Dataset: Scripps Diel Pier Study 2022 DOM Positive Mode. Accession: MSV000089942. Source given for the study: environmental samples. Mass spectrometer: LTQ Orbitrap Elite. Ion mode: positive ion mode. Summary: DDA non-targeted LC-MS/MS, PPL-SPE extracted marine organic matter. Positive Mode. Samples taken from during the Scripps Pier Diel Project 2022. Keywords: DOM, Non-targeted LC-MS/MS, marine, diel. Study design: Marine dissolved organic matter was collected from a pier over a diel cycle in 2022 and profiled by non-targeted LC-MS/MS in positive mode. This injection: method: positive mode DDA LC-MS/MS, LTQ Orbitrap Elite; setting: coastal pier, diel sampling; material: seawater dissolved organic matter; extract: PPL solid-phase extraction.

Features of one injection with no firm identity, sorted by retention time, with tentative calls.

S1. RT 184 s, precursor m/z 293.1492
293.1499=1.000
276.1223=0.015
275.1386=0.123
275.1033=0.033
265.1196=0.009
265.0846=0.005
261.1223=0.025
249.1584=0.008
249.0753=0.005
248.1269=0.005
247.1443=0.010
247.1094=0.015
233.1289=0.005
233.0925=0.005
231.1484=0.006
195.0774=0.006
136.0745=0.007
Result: [M+H]+ of C15H20N2O4; best candidate, uncertain: Epiderstatin, CC1CC(C)C(O)=NC1=CC(=O)CC1CC(=O)N=C(O)C1. Confidence 0.57.
Peak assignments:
- 293.1499 = precursor
- 276.1223 = C15H18NO4+
- 275.1386 = C15H19N2O3+
- 261.1223 = C14H17N2O3+
- 249.1584 = C14H21N2O2+
- 248.1269 = C14H18NO3+
- 231.1484 = C14H19N2O+
- 136.0745 = C8H10NO+
Possible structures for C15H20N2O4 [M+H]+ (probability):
- Epiderstatin, CC1CC(C)C(O)=NC1=CC(=O)CC1CC(=O)N=C(O)C1 (0.57)
- CC1(C)CC(=N)C(=C(O)CC2CC(=O)NC(=O)C2)C(=O)C1 (0.03)
- none of these (0.40)

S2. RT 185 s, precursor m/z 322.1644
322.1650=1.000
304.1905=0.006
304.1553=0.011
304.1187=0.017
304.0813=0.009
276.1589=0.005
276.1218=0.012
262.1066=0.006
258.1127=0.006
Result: The ion is C17H24NO5+. A better scan would help confirm this.

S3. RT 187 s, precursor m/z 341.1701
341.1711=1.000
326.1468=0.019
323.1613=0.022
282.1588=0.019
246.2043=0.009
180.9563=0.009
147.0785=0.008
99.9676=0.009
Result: Best ion formula, uncertain: C16H25N2O6+. Another ion of the same compound would help confirm this.
